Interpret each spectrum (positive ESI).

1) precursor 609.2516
large: m/z 209.1327,476.2471 [C22H38NO10+]
medium: m/z 333.2216,351.2323,494.2577,512.2680 [C26H42NO7S+ (H3NO3S lost)]
small: m/z 119.0857 [C9H11+],126.0221 [C2H8NO3S+],199.1483 [C15H19+],208.0641,223.1484,227.1432 [C16H19O+],275.1793,293.1898,315.2111,344.1736,369.2426,458.2364
Result: Best ion formula, uncertain: C26H45N2O10S2+. Class: Steroids and steroid derivatives. Confidence 0.76. Retention time: 2.5 min.
Chance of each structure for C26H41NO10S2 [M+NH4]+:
  CC(CCC(=O)NCCS(=O)(=O)O)C1CCC2C3C(=O)CC4CC(=O)CCC4(C)C3CC(OS(=O)(=O)O)C12C (in silico): 0.11
  CC(CCC(=O)NCCS(=O)(=O)O)C1CCC2C3C(OS(=O)(=O)O)CC4=CC(=O)CCC4(C)C3CC(O)C12C (in silico): 0.04
  none of these: 0.85

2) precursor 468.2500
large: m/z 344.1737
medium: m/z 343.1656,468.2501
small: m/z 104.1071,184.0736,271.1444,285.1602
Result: Tentative formulas, best first: C26H34N3O5+ (97% of fragment height). If right, neutral C26H33N3O5, [M+H]+. If C26H34N3O5+: assigned ions: 343.1656 C19H23N2O4+, 285.1602 C17H21N2O2+, 104.1071 C5H14NO+. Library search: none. Retention time: 2.7 min.

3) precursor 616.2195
large: m/z 411.2512 [C24H36NaO4+],536.2659 [C26H43NNaO7S+ (SO3 lost)]
medium: m/z 148.0041,393.2407,518.2552 [C26H41NNaO6S+ (H2O4S lost)]
small: m/z 126.0220,336.2405,375.2299,463.2681,465.2695,481.2718,482.2338,483.2803,500.2446
Result: Ion C26H43NNaO10S2+, likely [M+Na]+ of C26H43NO10S2; structure open. This scan alone may not settle the call. Confidence 0.74. Retention time: 2.6 min.

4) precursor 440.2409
large: m/z 104.1070 [C5H14NO+],184.0735 [C5H15NO4P+]
medium: m/z 86.0966 [C5H12N+],440.2410 [C19H39NO8P+ (precursor)]
small: m/z 124.9999 [C2H6O4P+],422.2306 [C19H37NO7P+ (H2O lost)]
Result: A weak lead: PC 11:0, C19H38NO8P, [M+H]+. Confidence 0.95. Retention time: 2.7 min.

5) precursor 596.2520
large: m/z 462.2678
medium: m/z 126.0221 [C2H8NO3S+],209.1328 [C16H17+],227.1438 [C16H19O+],319.2426 [C24H31+],337.2530 [C24H33O+]
small: m/z 133.1017,157.1012 [C12H13+],159.1171 [C12H15+],183.1170,185.1332 [C14H17+],199.1483 [C15H19+],208.0641 [C7H14NO4S+],213.1636 [C16H21+],225.1636 [C17H21+],227.1791 [C17H23+],241.1950 [C18H25+],480.2778
Result: Best ion formula, uncertain: C26H46NO10S2+. Class: Steroids and steroid derivatives. Confidence 0.90. Retention time: 2.7 min.

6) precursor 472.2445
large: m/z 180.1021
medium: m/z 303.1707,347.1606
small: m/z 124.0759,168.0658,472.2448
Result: Tentative formulas, best first: C25H34N3O6+ (100% of fragment height). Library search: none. Retention time: 2.9 min.

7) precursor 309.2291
large: m/z 117.0911 [C6H13O2+],166.1229
medium: m/z 81.0702 [C6H9+],97.0649 [C6H9O+],99.0806 [C6H11O+],129.0550 [C6H9O3+],147.0653 [C6H11O4+],175.1331 [C9H19O3+],194.1180,273.1854,291.1946
small: m/z 93.0702 [C7H9+],101.0597 [C5H9O2+],107.0856 [C8H11+],111.0439 [C6H7O2+],130.0583,148.0690,211.1082
Result: Best ion formula, uncertain: C15H33O6+. This scan alone may not settle the call. Confidence 0.71. Retention time: 2.6 min.

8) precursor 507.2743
large: m/z 507.2744 [C23H43N2O8S+ (precursor)]
medium: m/z 85.0286 [C4H5O2+],126.0222 [C2H8NO3S+],144.1020 [C7H14NO2+],221.1539 [C14H21O2+],378.1544,382.2595 [C21H36NO5+]
small: m/z 93.0700 [C7H9+],107.0857 [C8H11+],119.0856 [C9H11+],121.1014 [C9H13+],137.0962 [C9H13O+],175.1483 [C13H19+],185.1331 [C14H17+],203.1434 [C14H19O+],243.0883 [C14H13NO3+•],346.1685 [C16H28NO5S+],381.2766
Result: Ion C23H43N2O8S+, likely [M+H]+ of C23H42N2O8S; structure open. Confidence 0.75. Retention time: 2.8 min.
Chance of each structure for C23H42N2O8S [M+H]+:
  C[N+](C)(C)CC(CC(=O)[O-])OC(=O)CCCCCCCC=CCCCC(=O)NCCS(=O)(=O)O (in silico): 0.11
  none of these: 0.89

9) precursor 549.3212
large: m/z 335.2374,460.2521 [C26H38NO4S+ (H11NO4 lost)],478.2631 [C26H40NO5S+ (H9NO3 lost)]
medium: m/z 126.0222 [C2H8NO3S+],317.2270 [C16H33N2O2S+],353.2484,496.2731 [C26H42NO6S+ (2 H2O + NH3 lost)]
small: m/z 157.1018 [C12H13+],208.0639 [C7H14NO4S+],209.1329,211.1481 [C16H19+],225.1639 [C17H21+],227.1432 [C16H19O+],235.1483,253.1587,344.1691 [C16H26NO7+],378.1736,514.2833 [C26H44NO7S+ (H2O + NH3 lost)]
Result: Ion C26H49N2O8S+, likely [M+NH4]+ of C26H45NO8S; structure open. Class: Steroids and steroid derivatives. Confidence 0.80. Retention time: 2.5 min.
Chance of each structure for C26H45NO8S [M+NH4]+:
  CC(CCC(=O)NCCS(=O)(=O)O)C1CCC2(O)C3C(O)CC4CC(O)CC(O)C4(C)C3CCC12C: 0.07
  CC(CCC(=O)NCCS(=O)(=O)O)C1CCC2C3C(O)CC4C(O)C(O)CCC4(C)C3CC(O)C12C: 0.04
  none of these: 0.89

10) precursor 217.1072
large: m/z 111.0442 [C6H7O2+],155.0704 [C8H11O3+ (C2H6O2 lost)],173.0811 [C8H13O4+ (C2H4O lost)],217.1074 [C10H17O5+ (precursor)]
medium: m/z 83.0493 [C5H7O+]
small: m/z 83.0858,85.0650 [C5H9O+],89.0234,89.0599 [C4H9O2+],95.0857,101.0599 [C5H9O2+],127.0755,129.0548 [C6H9O3+ (C4H8O2 lost)],199.0967 [C10H15O4+ (H2O lost)],199.1699
Result: [M+H]+ of C10H16O5; best candidate, uncertain: Lactone G (AA-DEG), O=C1CCCCC(=O)OCCOCCO1. Confidence 0.62. Retention time: 2.5 min.
Chance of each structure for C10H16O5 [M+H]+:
  Lactone G (AA-DEG), O=C1CCCCC(=O)OCCOCCO1: 0.62
  none of these: 0.38

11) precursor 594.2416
large: m/z 126.0221 [C2H8NO3S+],353.2480 [C24H33O2+],478.2630 [C22H40NO10+]
medium: m/z 208.0642 [C7H14NO4S+],243.1743 [C17H23O+],335.2373 [C24H31O+],497.2754 [C26H41O9+ (H3NOS2 lost)]
small: m/z 119.0856 [C9H11+],133.1014 [C10H13+],211.1485 [C16H19+],225.1645 [C17H21+],229.1592 [C16H21O+],253.1599 [C18H21O+],317.2262 [C24H29+],336.2404,354.2518,460.2504 [C23H40O7S+•],479.2684
Result: Ion C26H44NO10S2+, likely [M+H]+ of C26H43NO10S2; structure open. Class: Steroids and steroid derivatives. Confidence 0.89. Retention time: 2.6 min.
Chance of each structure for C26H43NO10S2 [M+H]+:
  CC(CCC(=O)NCCS(=O)(=O)O)C1CCC2C3C(OS(=O)(=O)O)CC4CC(=O)CCC4(C)C3CC(O)C12C (in silico): 0.08
  CC(CCC(=O)NCCS(=O)(=O)O)C1CCC2C3C(O)C=C4CC(OS(=O)(=O)O)CCC4(C)C3CC(O)C12C: 0.07
  CC(CCC(=O)NCCS(=O)(=O)O)C1CCC2C3C(O)CC4CC(=O)CCC4(C)C3CC(OS(=O)(=O)O)C12C (in silico): 0.06
  none of these: 0.79

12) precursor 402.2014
large: m/z 202.1229 [C13H16NO+],230.1179 [C14H16NO2+]
medium: m/z 116.0708 [C5H10NO2+]
small: m/z 105.0699 [C8H9+],287.1390 [C16H19N2O3+],384.1926
Result: Best ion formula, uncertain: C21H28N3O5+. This scan alone may not settle the call. Confidence 0.66. Retention time: 2.7 min.
Chance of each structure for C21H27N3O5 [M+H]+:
  CC(=O)N1CCCC1C(=O)NC(Cc1ccccc1)C(=O)N1CCCC1C(=O)O (in silico): 0.14
  none of these: 0.86

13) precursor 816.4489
large: m/z 229.1551 [C11H21N2O3+]
medium: m/z 136.0758 [C8H10NO+],169.1338 [C9H17N2O+],293.1135
small: m/z 86.0966,116.0714,197.1288 [C10H17N2O2+],265.1196,296.1968 [C15H26N3O3+],319.1655,347.1594,392.1832,425.2783,446.2304,464.2379,489.2350,524.3401,588.3051 [C29H42N5O8+]
Result: Ion C40H62N7O11+, likely [M+H]+ of C40H61N7O11; structure open. Class: Carboxylic acids and derivatives. Confidence 0.87. Retention time: 2.5 min.

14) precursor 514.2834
large: m/z 126.0221 [C2H8NO3S+],335.2375 [C24H31O+],353.2482 [C24H33O2+],478.2624 [C26H40NO5S+ (2 H2O lost)]
medium: m/z 208.0639 [C7H14NO4S+],460.2509 [C26H38NO4S+ (3 H2O lost)]
small: m/z 133.1016 [C10H13+],157.1022 [C12H13+],159.1175 [C12H15+],199.1486 [C15H19+],211.1479 [C16H19+],225.1644 [C17H21+],227.1439 [C16H19O+],229.1598 [C16H21O+],243.1746 [C17H23O+],317.2263 [C24H29+],325.2543 [C23H33O+],496.2743 [C26H42NO6S+ (H2O lost)]
Result: [M+H]+ of C26H43NO7S; best candidate, uncertain: 7-oxo-taurodeoxycholate, CC(CCC(=O)NCCS(=O)(=O)O)C1CCC2C3C(=O)CC4CC(O)CCC4(C)C3CC(O)C12C. Class: Steroids and steroid derivatives. Confidence 0.51. Retention time: 2.6 min.
Chance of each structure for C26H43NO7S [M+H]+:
  7-oxo-taurodeoxycholate, CC(CCC(=O)NCCS(=O)(=O)O)C1CCC2C3C(=O)CC4CC(O)CCC4(C)C3CC(O)C12C: 0.51
  none of these: 0.49

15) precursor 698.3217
large: m/z 450.1699 [C21H28N3O6S+],698.3227 [C35H48N5O8S+ (precursor)]
medium: m/z 283.1445,301.1552,573.2382 [C28H37N4O7S+]
small: m/z 180.1022 [C10H14NO2+],225.1392,257.1646 [C16H21N2O+],284.1525 [C11H26NO5S+],285.1602,299.1393,303.1705 [C17H23N2O3+],325.1552,390.1494 [C19H24N3O4S+],408.1594 [C19H26N3O5S+],410.1743,448.2232,574.2458
Result: Best ion formula, uncertain: C35H48N5O8S+. Confidence 0.74. Retention time: 2.8 min.
Chance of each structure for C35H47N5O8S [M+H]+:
  C=CC1=C(C)C(Cc2[nH]c(Cc3[nH]c(CC4NC(=O)C(CC)=C4C)c(C)c3CCC(=O)O)c(CCC(=O)NCCS(=O)(=O)O)c2C)NC1=O (in silico): 0.15
  none of these: 0.85

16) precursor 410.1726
large: m/z 243.1496 [C15H19N2O+],285.1601 [C17H21N2O2+]
medium: m/z 410.1740 [C19H28N3O5S+ (precursor)]
small: m/z 231.1498 [C14H19N2O+]
Result: Best ion formula, uncertain: C19H28N3O5S+. Confidence 0.58. Retention time: 2.8 min.

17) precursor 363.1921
large: m/z 116.0708 [C5H10NO2+],180.1021 [C10H14NO2+],218.1178 [C13H16NO2+],246.1132 [C14H16NO3+]
medium: m/z 81.0701 [C6H9+],95.0859 [C7H11+],100.0758 [C5H10NO+],136.0759 [C8H10NO+],154.1227 [C9H16NO+],182.1173 [C10H16NO2+],207.1381 [C13H19O2+],303.1702 [C17H23N2O3+ (C2H4O2 lost)]
small: m/z 93.0699 [C7H9+],107.0856 [C8H11+],124.0757 [C7H10NO+],220.1337 [C13H18NO2+],291.1960 [C18H27O3+ (CN2O2 lost)],292.1999
Result: Best ion formula, uncertain: C19H27N2O5+. Confidence 0.59. Retention time: 2.6 min.
Chance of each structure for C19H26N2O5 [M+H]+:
  CC(C)(C)OC(=O)NC(Cc1ccccc1)C(=O)N1CCCC1C(=O)O: 0.40
  none of these: 0.60

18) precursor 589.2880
large: m/z 218.1179 [C13H16NO2+],246.1128 [C14H16NO3+]
medium: m/z 227.1030 [C10H15N2O4+],345.1814 [C19H25N2O4+]
small: m/z 116.0708 [C5H10NO2+],209.0924,245.1131,474.2237
Result: Best ion formula, uncertain: C29H41N4O9+. Confidence 0.69. Retention time: 2.5 min.

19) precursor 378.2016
large: m/z 378.1998 [C17H29N3NaO5+ (precursor)]
medium: m/z 116.0708 [C5H10NO2+],281.1475 [C12H22N2NaO4+ (C5H7NO lost)]
small: m/z 86.0964 [C5H12N+],87.0440 [C4H7O2+],89.0598,91.0543 [C7H7+],97.0649 [C6H9O+],117.0739,119.0857 [C9H11+],120.0810 [C8H10N+],121.0845,126.0219,138.0527 [C5H9NNaO2+],235.1409 [C11H20N2NaO2+],263.1378 [C12H20N2NaO3+],289.1795 [C16H23N3O2+•],307.1898
Result: Ion C17H29N3NaO5+, likely [M+Na]+ of C17H29N3O5; structure open. This scan alone may not settle the call. Confidence 0.79. Retention time: 2.5 min.

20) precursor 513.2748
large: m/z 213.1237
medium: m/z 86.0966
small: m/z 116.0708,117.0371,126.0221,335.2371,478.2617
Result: Small ions: 116.0708 C5H10NO2+, 86.0966 C5H12N+. Possible markers: 86.0966 (leucine or isoleucine immonium). Formula: undetermined. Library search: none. Retention time: 2.7 min.

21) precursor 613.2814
large: m/z 126.0222 [C2H8NO3S+],462.2679 [C22H40NO9+],480.2781
medium: m/z 319.2425,337.2530,498.2868
small: m/z 147.1168 [C11H15+],159.1171 [C12H15+],161.1326 [C12H17+],173.1328 [C13H17+],175.1479 [C13H19+],199.1485 [C15H19+],208.0643 [C7H14NO4S+],209.1333 [C16H17+],213.1640 [C16H21+],355.2631 [C24H35O2+],516.2914,613.2764 [C26H49N2O10S2+ (precursor)]
Result: Tentatively 3-Sulfocholyltaurine, CC(CCC(=O)NCCS(=O)(=O)O)C1CCC2C3C(O)CC4CC(OS(=O)(=O)O)CCC4(C)C3CC(O)C12C or a related isomer (C26H45NO10S2, [M+NH4]+). Class: Steroids and steroid derivatives. Confidence 0.52. Retention time: 2.5 min.
Chance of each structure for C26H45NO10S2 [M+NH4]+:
  3-Sulfocholyltaurine, CC(CCC(=O)NCCS(=O)(=O)O)C1CCC2C3C(O)CC4CC(OS(=O)(=O)O)CCC4(C)C3CC(O)C12C: 0.26
  CC(CCC(=O)NCCS(=O)(=O)O)C1CCC2C3C(OS(=O)(=O)O)CC4CC(O)CCC4(C)C3CC(O)C12C: 0.16
  none of these: 0.58

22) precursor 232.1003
large: m/z 117.0370 [C5H9OS+ from *C(=O)CCCSC],184.0971 [C9H14NO3+ (CH4S lost)]
small: m/z 89.0421 [C4H9S+ from *CCCSC],116.0708 [C5H10NO2+ from *N1CCCC1C(=O)O],171.1214,232.1002 [C10H18NO3S+ (precursor)]
Result: Likely 1-(4-methylsulfanylbutanoyl)pyrrolidine-2-carboxylic acid, CSCCCC(=O)N1CCCC1C(=O)O (C10H17NO3S, [M+H]+). Confidence 0.79. Retention time: 2.5 min.
Chance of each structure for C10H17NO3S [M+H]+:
  1-(4-methylsulfanylbutanoyl)pyrrolidine-2-carboxylic acid, CSCCCC(=O)N1CCCC1C(=O)O: 0.79
  none of these: 0.21

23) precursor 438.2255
large: m/z 104.1071 [C5H14NO+],184.0736 [C5H15NO4P+]
medium: m/z 86.0966 [C5H12N+],438.2258 [C19H37NO8P+ (precursor)]
small: m/z 124.9999 [C2H6O4P+],420.2154 [C19H35NO7P+ (H2O lost)]
Result: Ion C19H37NO8P+, likely [M+H]+ of C19H36NO8P; structure open. Class: Glycerophospholipids. Confidence 0.83. Retention time: 2.6 min.

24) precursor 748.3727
large: m/z 183.1496 [C10H19N2O+],211.1444 [C11H19N2O2+],415.2348
medium: m/z 104.0531 [C4H10NS+],185.0921 [C8H13N2O3+],188.0713,205.0977 [C11H13N2O2+],318.1814 [C17H24N3O3+]
small: m/z 77.0554,86.0966 [C5H12N+],138.9646,175.1083 [C7H15N2O3+],203.1023 [C8H15N2O4+],337.3302,342.1832,349.2011,490.8418,546.2750
Result: Tentatively CSCCC(NC(=O)C(NC(=O)C(N)C(C)O)C(C)O)C(=O)N1CCCC1C(=O)NC(CC(C)C)C(=O)NC(Cc1c[nH]c2ccccc12)C(=O)O or a related isomer (C35H53N7O9S, [M+H]+). Confidence 0.51. Retention time: 2.7 min.
Chance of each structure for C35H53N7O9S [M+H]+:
  CSCCC(NC(=O)C(NC(=O)C(N)C(C)O)C(C)O)C(=O)N1CCCC1C(=O)NC(CC(C)C)C(=O)NC(Cc1c[nH]c2ccccc12)C(=O)O: 0.33
  none of these: 0.67

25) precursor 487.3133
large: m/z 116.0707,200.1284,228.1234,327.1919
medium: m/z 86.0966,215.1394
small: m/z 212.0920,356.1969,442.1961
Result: Small ions: 116.0707 C5H10NO2+, 86.0966 C5H12N+. Possible markers: 86.0966 (leucine or isoleucine immonium). Tentative formulas, best first: C23H43N4O7+ (94% of fragment height). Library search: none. Retention time: 2.5 min.

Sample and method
Organism: Mus musculus
MS platform: Q Exactive
Material: feces
Title: IHCair BSH mouse fecal QE
Accession: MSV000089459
